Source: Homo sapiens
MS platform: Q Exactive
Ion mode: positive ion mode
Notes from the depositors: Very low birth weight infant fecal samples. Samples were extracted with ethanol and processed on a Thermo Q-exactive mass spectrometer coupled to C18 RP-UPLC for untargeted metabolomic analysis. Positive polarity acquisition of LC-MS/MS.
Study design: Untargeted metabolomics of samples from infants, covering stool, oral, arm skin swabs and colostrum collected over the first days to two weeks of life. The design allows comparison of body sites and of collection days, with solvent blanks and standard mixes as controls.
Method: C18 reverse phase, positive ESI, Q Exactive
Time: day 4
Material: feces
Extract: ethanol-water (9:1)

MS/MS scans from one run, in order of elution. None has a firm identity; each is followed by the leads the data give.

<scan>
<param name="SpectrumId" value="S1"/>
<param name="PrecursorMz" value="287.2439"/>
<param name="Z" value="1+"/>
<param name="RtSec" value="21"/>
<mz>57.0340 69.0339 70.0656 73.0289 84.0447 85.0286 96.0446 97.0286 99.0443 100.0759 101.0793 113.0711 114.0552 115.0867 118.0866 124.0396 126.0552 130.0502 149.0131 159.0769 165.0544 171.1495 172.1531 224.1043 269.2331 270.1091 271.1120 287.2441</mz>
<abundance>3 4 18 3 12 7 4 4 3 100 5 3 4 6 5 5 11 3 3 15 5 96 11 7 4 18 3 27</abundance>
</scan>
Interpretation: Tentatively N1,N12-Diacetylspermine, CC(=O)NCCCNCCCCNCCCNC(C)=O (C14H30N4O2, [M+H]+). Likely class: Carboximidic acids and derivatives.
Annotated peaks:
287.2441 = C14H31N4O2+ precursor
269.2331 = C14H29N4O+ (loss of H2O)
171.1495 = C9H19N2O+
126.0552 = C6H8NO2+
124.0396 = C6H6NO2+
118.0866 = C5H12NO2+
115.0867 = C5H11N2O+
100.0759 = C5H10NO+
97.0286 = C5H5O2+
96.0446 = C5H6NO+
85.0286 = C4H5O2+
84.0447 = C4H6NO+
70.0656 = C4H8N+
Possible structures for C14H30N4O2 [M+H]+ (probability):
0.69 N1,N12-Diacetylspermine, CC(=O)NCCCNCCCCNCCCNC(C)=O
0.31 something else

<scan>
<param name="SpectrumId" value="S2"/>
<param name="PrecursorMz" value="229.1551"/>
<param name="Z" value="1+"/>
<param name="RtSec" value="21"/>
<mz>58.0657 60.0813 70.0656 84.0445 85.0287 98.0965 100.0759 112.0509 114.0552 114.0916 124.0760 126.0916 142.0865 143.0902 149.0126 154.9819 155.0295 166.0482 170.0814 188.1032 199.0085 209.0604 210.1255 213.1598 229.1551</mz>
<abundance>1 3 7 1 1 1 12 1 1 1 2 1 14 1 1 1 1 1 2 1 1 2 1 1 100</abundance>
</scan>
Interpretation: Tentatively Tmap, CC(C(=O)N1CCCC1C(=O)[O-])[N+](C)(C)C (C11H21N2O3, [M]+). Likely class: Carboxylic acids and derivatives.
Annotated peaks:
229.1551 = C11H21N2O3+ precursor
170.0814 = C8H12NO3+ (loss of C3H9N)
142.0865 = C7H12NO2+ (loss of C4H9NO)
126.0916 = C7H12NO+
124.0760 = C7H10NO+
114.0916 = C6H12NO+
114.0552 = C5H8NO2+
100.0759 = C5H10NO+
85.0287 = C4H5O2+
70.0656 = C4H8N+
60.0813 = C3H10N+
58.0657 = C3H8N+
Possible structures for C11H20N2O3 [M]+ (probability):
0.67 Tmap, CC(C(=O)N1CCCC1C(=O)[O-])[N+](C)(C)C
0.33 something else

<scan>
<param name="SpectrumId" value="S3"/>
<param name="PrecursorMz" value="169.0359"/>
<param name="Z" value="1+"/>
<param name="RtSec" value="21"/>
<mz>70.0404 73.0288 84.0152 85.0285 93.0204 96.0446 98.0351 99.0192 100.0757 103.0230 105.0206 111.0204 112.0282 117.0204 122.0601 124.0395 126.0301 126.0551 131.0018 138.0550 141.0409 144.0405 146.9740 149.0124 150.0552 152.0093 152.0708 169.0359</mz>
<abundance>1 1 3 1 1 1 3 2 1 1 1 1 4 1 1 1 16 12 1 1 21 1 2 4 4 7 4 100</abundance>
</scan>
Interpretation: Tentatively Uric acid, O=c1[nH]c(=O)c2[nH]c(O)nc2[nH]1 (C5H4N4O3, [M+H]+).
Annotated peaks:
169.0359 = C5H5N4O3+ precursor
141.0409 = C4H5N4O2+ (loss of CO)
126.0301 = C4H4N3O2+ (loss of HNCO)
105.0206 = C4HN4+ (loss of CH2O2 + H2O)
99.0192 = C3H3N2O2+ (loss of C2H2N2O)
98.0351 = C3H4N3O+ (loss of C2HNO2)
73.0288 = C3H5O2+ (loss of C2N4O)
Possible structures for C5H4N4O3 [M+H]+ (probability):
0.50 Uric acid, O=c1[nH]c(=O)c2[nH]c(O)nc2[nH]1
0.04 2,4-dihydro-1H-pyrazolo[4,3-d]pyrimidine-3,5,7-trione, O=c1[nH]c(=O)c2[nH][nH]c(=O)c2[nH]1
0.46 something else

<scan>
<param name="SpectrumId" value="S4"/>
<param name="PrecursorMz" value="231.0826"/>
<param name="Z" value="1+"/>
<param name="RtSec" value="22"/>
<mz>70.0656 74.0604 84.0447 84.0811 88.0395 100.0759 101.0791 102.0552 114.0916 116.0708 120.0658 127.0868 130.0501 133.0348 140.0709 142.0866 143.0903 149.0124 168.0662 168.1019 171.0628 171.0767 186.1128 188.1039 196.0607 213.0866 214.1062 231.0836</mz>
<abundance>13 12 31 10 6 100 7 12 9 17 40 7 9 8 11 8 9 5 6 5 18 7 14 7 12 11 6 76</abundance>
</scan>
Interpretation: Formula candidates: C5H15N2O8+ (score 0.09, explains 51%).

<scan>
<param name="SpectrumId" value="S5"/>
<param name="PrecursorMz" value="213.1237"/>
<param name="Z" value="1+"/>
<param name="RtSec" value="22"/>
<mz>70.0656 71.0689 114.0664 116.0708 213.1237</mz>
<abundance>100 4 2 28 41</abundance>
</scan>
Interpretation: [M+H]+ of C10H16N2O3; probably Pro-Pro, O=C(O)C1CCCN1C(=O)C1CCCN1 or a near isomer. Likely class: Carboxylic acids and derivatives.
Annotated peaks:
213.1237 = C10H17N2O3+ precursor
116.0708 = C5H10NO2+ (loss of C5H7NO)
70.0656 = C4H8N+
Possible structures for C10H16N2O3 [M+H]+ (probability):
0.74 Pro-Pro, O=C(O)C1CCCN1C(=O)C1CCCN1
0.26 something else

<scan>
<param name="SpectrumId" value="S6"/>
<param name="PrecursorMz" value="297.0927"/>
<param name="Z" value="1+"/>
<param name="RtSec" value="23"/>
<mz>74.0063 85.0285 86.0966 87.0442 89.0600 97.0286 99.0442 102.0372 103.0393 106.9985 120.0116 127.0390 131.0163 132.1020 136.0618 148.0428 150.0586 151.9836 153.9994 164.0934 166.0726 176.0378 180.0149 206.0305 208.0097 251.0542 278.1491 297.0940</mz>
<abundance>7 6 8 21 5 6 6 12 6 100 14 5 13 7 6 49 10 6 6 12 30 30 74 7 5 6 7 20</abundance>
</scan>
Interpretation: Small ions: 87.0442 C4H7O2+, 86.0966 C5H12N+, 85.0285 C4H5O2+. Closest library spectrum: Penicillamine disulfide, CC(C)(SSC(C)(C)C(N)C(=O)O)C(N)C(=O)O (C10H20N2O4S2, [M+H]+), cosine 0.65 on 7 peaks; too weak to name it.

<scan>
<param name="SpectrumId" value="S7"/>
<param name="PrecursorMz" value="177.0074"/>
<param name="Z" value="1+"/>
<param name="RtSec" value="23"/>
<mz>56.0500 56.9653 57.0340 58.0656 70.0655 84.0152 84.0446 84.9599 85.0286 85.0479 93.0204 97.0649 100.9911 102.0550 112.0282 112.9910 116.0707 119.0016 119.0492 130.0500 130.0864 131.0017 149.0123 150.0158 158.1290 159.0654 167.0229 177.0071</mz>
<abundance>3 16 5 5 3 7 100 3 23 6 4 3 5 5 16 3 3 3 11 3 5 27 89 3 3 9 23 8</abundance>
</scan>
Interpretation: Precursor loses CO to 149.0123, CH2O2 to 131.0017. Small ions: 85.0286 C4H5O2+, 84.0446 C4H6NO+. Possible markers: 84.0446 (glutamate or glutamine fragment).

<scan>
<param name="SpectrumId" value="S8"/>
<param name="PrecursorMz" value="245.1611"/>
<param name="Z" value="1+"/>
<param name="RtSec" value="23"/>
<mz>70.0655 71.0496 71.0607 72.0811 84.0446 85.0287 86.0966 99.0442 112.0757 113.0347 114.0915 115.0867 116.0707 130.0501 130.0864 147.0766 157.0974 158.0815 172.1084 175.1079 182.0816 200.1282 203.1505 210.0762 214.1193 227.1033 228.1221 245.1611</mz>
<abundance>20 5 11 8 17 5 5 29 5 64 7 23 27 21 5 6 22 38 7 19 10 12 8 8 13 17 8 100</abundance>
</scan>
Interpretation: Likely formula C10H20N4O3 ([M+H]+, ion C10H21N4O3+). Likely class: Carboxylic acids and derivatives.
Annotated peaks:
245.1611 = C10H21N4O3+ precursor
214.1193 = C9H16N3O3+ (loss of CH5N)
203.1505 = C8H19N4O2+ (loss of C2H2O)
175.1079 = C7H15N2O3+ (loss of C3H6N2)
172.1084 = C7H14N3O2+ (loss of C3H7NO)
158.0815 = C7H12NO3+ (loss of C3H9N3)
157.0974 = C7H13N2O2+ (loss of C3H8N2O)
147.0766 = C5H11N2O3+ (loss of C5H10N2)
130.0864 = C6H12NO2+
130.0501 = C5H8NO3+
116.0707 = C5H10NO2+
115.0867 = C5H11N2O+
114.0915 = C6H12NO+
113.0347 = C4H5N2O2+
112.0757 = C6H10NO+
99.0442 = C5H7O2+
86.0966 = C5H12N+
85.0287 = C4H5O2+
84.0446 = C4H6NO+
72.0811 = C4H10N+
71.0607 = C3H7N2+
71.0496 = C4H7O+
70.0655 = C4H8N+
Possible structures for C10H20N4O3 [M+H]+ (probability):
0.21 CN=C(NC)NCCCC(NC(C)=O)C(=O)O (in silico)
0.79 something else

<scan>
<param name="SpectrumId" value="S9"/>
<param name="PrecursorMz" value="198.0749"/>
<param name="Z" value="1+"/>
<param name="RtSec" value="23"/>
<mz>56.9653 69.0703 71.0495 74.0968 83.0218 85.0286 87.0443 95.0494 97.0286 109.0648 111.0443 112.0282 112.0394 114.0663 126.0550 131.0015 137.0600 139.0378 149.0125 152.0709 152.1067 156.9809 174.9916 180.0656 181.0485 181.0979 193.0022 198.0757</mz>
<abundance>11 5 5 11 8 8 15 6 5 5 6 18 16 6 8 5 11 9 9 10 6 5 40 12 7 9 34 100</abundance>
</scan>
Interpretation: Probably not a sample metabolite as such: calcium adduct ion, CaC3H16N3O4+.

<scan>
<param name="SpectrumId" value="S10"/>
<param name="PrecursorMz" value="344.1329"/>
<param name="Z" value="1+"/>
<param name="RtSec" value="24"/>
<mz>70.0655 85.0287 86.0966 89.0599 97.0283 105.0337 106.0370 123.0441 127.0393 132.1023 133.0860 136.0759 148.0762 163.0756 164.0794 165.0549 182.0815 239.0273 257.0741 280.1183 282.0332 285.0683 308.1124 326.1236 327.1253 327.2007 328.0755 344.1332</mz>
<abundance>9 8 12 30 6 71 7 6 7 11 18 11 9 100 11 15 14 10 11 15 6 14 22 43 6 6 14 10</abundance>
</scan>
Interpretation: [M+H]+ of C15H21NO8; probably N-Fructosyl tyrosine, O=C(O)C(Cc1ccc(O)cc1)NCC1(O)OC(CO)C(O)C1O or a near isomer. This scan alone may not settle the call.
Annotated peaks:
344.1332 = C15H22NO8+ precursor
326.1236 = C15H20NO7+ (loss of H2O)
308.1124 = C15H18NO6+ (loss of 2 H2O)
280.1183 = C14H18NO5+ (loss of CH2O2 + H2O)
182.0815 = C9H12NO3+
165.0549 = C9H9O3+
163.0756 = C10H11O2+
148.0762 = C9H10NO+
136.0759 = C8H10NO+
133.0860 = C6H13O3+
132.1023 = C6H14NO2+
127.0393 = C6H7O3+
123.0441 = C7H7O2+
105.0337 = C7H5O+
97.0283 = C5H5O2+
89.0599 = C4H9O2+
86.0966 = C5H12N+
85.0287 = C4H5O2+
70.0655 = C4H8N+
Possible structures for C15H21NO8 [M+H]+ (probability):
0.29 N-Fructosyl tyrosine, O=C(O)C(Cc1ccc(O)cc1)NCC1(O)OC(CO)C(O)C1O
0.15 N-(1-deoxy-fructopyranos-1-yl)-tyrosine betaine, O=C(O)C(Cc1ccc(O)cc1)NCC1(O)OCC(O)C(O)C1O
0.07 O=C(O)C(Cc1ccc(O)cc1)NCC(=O)C(O)C(O)C(O)CO
0.04 NC(Cc1ccc(O)cc1)C(=O)OCC1OC(O)(CO)C(O)C1O
0.03 O=C(O)C(Cc1ccc(O)cc1)NC1(CO)OC(CO)C(O)C1O
0.42 something else

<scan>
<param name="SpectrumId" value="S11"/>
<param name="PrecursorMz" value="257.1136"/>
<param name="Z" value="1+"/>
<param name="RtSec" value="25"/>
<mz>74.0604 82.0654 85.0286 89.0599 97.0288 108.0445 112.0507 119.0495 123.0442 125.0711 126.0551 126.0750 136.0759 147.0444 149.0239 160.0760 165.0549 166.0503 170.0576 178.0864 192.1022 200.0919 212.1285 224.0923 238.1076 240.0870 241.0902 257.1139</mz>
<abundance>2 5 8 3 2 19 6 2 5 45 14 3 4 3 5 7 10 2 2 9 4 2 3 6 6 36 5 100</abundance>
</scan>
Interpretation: Tentatively 1-(beta-Ribofuranosyl)-1,4-dihydronicotinamide, NC(=O)C1=CN(C2OC(CO)C(O)C2O)C=CC1 (C11H16N2O5, [M+H]+).
Annotated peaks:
257.1139 = C11H17N2O5+ precursor
240.0870 = C11H14NO5+ (loss of NH3)
200.0919 = C9H14NO4+ (loss of C2H3NO)
178.0864 = C10H12NO2+ (loss of CH5NO3)
166.0503 = C8H8NO3+ (loss of C3H9NO2)
165.0549 = C9H9O3+ (loss of C2H8N2O2)
160.0760 = C10H10NO+ (loss of CH7NO4)
149.0239 = C8H5O3+
147.0444 = C9H7O2+
136.0759 = C8H10NO+
126.0551 = C6H8NO2+
125.0711 = C6H9N2O+
123.0442 = C7H7O2+
119.0495 = C8H7O+
108.0445 = C6H6NO+
97.0288 = C5H5O2+
89.0599 = C4H9O2+
85.0286 = C4H5O2+
82.0654 = C5H8N+
74.0604 = C3H8NO+
Possible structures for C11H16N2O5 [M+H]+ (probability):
0.57 1-(beta-Ribofuranosyl)-1,4-dihydronicotinamide, NC(=O)C1=CN(C2OC(CO)C(O)C2O)C=CC1
0.05 NC(=O)C1=CN(C2(O)COC(CO)C2O)C=CC1
0.38 something else

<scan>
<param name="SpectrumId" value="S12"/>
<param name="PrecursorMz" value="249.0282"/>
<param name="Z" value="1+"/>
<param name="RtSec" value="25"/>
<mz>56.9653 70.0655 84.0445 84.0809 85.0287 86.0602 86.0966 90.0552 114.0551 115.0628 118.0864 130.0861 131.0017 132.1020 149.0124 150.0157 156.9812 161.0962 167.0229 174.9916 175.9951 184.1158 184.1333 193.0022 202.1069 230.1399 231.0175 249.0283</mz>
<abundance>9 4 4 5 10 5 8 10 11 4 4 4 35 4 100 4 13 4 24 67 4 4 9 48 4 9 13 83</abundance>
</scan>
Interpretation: Likely metal adduct ion.

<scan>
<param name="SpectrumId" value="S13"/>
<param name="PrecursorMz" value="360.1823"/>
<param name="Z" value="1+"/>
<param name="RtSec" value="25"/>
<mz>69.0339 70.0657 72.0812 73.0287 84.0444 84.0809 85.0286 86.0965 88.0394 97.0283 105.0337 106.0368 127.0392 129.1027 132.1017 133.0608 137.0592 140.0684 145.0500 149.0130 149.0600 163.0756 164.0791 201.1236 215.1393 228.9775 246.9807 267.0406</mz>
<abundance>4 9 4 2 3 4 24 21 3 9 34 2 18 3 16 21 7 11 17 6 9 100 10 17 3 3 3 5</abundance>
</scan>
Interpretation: Tentative composition C20H26NO5+.
Annotated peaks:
163.0756 = C10H11O2+
149.0600 = C9H9O2+
145.0500 = C6H9O4+
137.0592 = C8H9O2+
132.1017 = C6H14NO2+
127.0392 = C6H7O3+
105.0337 = C7H5O+
97.0283 = C5H5O2+
86.0965 = C5H12N+
85.0286 = C4H5O2+
70.0657 = C4H8N+

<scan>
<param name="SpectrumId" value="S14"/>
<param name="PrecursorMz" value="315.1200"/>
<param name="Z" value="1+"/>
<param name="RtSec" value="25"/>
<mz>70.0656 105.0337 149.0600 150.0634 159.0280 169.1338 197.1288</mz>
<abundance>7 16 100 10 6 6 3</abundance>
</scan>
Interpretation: Small ions: 70.0656 C4H8N+. Formula candidates: C13H19N2O7+ (score 0.20, explains 87%).

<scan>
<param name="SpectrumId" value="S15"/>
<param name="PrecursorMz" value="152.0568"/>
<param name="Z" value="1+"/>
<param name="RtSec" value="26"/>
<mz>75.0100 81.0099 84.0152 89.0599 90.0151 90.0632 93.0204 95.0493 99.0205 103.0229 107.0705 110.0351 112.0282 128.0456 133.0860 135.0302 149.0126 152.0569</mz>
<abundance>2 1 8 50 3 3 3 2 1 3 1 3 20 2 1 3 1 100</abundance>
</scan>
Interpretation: Tentative composition C5H6N5O+.
